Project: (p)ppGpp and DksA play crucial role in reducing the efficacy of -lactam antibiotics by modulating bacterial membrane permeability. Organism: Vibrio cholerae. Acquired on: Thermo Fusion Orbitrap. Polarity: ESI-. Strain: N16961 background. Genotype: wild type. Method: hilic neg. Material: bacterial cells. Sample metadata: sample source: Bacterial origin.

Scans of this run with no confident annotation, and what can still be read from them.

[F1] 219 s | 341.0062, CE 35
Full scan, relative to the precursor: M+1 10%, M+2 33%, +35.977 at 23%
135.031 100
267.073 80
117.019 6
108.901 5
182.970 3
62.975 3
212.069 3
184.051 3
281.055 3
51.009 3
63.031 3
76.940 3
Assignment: Formula: undetermined. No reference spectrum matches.

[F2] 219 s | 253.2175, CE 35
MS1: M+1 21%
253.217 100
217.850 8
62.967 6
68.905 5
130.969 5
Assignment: Best ion formula, uncertain: C16H29O2-. This scan alone may not settle the call.

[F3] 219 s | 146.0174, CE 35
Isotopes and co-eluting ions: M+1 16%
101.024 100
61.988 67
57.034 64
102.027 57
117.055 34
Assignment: Best ion formula, uncertain: C5H5O5-. What was isolated is the M+1 isotope of that ion.

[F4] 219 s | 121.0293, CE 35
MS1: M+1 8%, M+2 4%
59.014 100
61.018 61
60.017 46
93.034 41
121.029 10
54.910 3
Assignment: C7H5O2-; most likely C7H6O2 as [M-H]-. No structure assigned.

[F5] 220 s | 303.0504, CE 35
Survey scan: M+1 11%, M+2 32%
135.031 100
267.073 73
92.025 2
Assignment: Likely Inosine, O=c1nc[nH]c2c1ncn2C1OC(CO)C(O)C1O (C10H12N4O5, [M+Cl]-).
Peak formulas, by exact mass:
135.031 C5H3N4O- (*n1cnc2c(=O)nc[nH]c21)
267.073 C10H11N4O5- loss of HCl
Candidates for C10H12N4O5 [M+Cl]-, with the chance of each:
Inosine, O=c1nc[nH]c2c1ncn2C1OC(CO)C(O)C1O: 78%
something else: 22%

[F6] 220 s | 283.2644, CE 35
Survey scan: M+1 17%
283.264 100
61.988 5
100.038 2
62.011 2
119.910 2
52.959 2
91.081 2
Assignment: Best ion formula, uncertain: C18H35O2-.

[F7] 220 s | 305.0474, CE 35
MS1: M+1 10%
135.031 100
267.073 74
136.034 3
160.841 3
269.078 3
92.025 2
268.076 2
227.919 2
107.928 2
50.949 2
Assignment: C10H12ClN4O5-; most likely C10H13ClN4O5 as [M-H]-. No structure assigned. What was isolated is the M+2 isotope of that ion.

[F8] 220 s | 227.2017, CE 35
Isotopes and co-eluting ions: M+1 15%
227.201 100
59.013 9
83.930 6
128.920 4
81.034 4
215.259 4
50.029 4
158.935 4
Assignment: C14H27O2-; most likely C14H28O2 as [M-H]-. No structure assigned.

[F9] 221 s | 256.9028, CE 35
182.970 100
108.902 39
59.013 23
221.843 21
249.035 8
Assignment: Likely inorganic or metal-containing ion.

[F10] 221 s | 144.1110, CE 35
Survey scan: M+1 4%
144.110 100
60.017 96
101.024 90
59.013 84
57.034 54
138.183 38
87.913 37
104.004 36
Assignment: Ion formula C8H15O2-; adduct and structure open. What was isolated is the M+1 isotope of that ion.

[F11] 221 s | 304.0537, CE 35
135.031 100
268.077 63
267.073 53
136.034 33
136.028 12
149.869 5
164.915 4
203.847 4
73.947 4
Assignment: C10H12ClN4O5-; most likely C10H13ClN4O5 as [M-H]-. No structure assigned. What was isolated is the M+1 isotope of that ion.

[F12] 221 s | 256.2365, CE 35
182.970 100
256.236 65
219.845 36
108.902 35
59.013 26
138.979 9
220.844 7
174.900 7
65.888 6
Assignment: Ion formula C16H31O2-; adduct and structure open. What was isolated is the M+1 isotope of that ion. The spectrum may be mixed.

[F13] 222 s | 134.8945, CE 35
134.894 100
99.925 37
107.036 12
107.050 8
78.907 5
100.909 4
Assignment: Formula: undetermined. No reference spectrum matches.

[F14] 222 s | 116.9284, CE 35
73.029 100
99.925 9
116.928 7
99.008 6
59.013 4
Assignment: Formula: undetermined. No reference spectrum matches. The spectrum may be mixed.

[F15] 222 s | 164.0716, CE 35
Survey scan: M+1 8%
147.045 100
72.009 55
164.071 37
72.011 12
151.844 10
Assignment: Likely Phenylalanine, NC(Cc1ccccc1)C(=O)O (C9H11NO2, [M-H]-). Likely class: Carboxylic acids and derivatives.
Peak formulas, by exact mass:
72.009 C2H2NO2- loss of C7H8
147.045 C9H7O2- loss of NH3
164.071 C9H10NO2- (precursor)
Candidates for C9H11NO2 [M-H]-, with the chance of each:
Phenylalanine, NC(Cc1ccccc1)C(=O)O: 73%
something else: 27%

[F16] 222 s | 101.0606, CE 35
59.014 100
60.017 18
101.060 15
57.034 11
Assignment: C5H9O2-; most likely C5H10O2 as [M-H]-. No structure assigned. The spectrum may be mixed.
Peak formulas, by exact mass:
57.034 C3H5O- loss of C2H4O
59.014 C2H3O2- loss of C3H6
101.060 C5H9O2- (precursor)
Candidates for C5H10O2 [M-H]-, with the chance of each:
isovalerate, CC(C)CC(=O)O: 31%
Propyl acetate, CCCOC(C)=O: 11%
Isopropyl acetate, CC(=O)OC(C)C: 7%
Pivalic acid, CC(C)(C)C(=O)O: 5%
Methyl isobutyrate, COC(=O)C(C)C: 4%
something else: 42%

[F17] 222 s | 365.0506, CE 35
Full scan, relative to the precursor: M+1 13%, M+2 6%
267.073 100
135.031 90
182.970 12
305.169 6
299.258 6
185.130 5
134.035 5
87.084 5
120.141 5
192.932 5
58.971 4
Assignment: Best ion formula, uncertain: C10H14N4O9P-. This scan alone may not settle the call.
Peak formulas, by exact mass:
134.035 C6H4N3O-
135.031 C5H3N4O-
267.073 C10H11N4O5- loss of H3PO4
Candidates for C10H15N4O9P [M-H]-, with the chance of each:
O=CNc1nc[nH]c1C(=O)NC1OC(COP(=O)(O)O)C(O)C1O: 6%
NC(=O)c1[nH]c(C2OC(COP(=O)(O)O)C(O)C2O)nc1NC=O: 4%
something else: 90%

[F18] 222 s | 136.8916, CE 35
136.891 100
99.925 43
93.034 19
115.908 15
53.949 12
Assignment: Likely inorganic or metal-containing ion.

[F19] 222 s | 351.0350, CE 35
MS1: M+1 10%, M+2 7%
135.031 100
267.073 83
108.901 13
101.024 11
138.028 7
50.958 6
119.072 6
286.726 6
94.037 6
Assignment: Formula: undetermined. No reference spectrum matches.

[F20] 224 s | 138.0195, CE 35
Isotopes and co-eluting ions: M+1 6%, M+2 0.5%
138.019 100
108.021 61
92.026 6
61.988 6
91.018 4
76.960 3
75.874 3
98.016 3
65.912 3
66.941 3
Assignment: Ion formula C6H4NO3-; adduct and structure open.

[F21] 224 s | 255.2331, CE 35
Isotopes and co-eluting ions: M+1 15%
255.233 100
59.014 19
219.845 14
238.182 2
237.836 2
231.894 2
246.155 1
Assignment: Best ion formula, uncertain: C16H31O2-.
Peak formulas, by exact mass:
59.014 C2H3O2-
255.233 C16H31O2- (precursor)

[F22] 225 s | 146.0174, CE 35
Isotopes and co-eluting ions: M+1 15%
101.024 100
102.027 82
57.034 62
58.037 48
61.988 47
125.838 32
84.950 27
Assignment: Ion formula C5H5O5-; adduct and structure open. What was isolated is the M+1 isotope of that ion.

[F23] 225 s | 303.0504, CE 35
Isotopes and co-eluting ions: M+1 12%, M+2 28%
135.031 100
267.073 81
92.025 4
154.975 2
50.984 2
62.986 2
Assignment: Likely Inosine, O=c1nc[nH]c2c1ncn2C1OC(CO)C(O)C1O (C10H12N4O5, [M+Cl]-).
Peak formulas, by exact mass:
135.031 C5H3N4O- (*n1cnc2c(=O)nc[nH]c21)
267.073 C10H11N4O5- loss of HCl
Candidates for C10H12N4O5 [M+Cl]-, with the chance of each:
Inosine, O=c1nc[nH]c2c1ncn2C1OC(CO)C(O)C1O: 78%
something else: 22%

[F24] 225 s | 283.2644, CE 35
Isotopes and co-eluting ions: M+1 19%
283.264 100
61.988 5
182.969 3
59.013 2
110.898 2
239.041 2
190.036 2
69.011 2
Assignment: Best ion formula, uncertain: C18H35O2-.

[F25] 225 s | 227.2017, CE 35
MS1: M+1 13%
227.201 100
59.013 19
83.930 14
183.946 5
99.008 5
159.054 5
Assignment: Ion formula C14H27O2-; adduct and structure open.
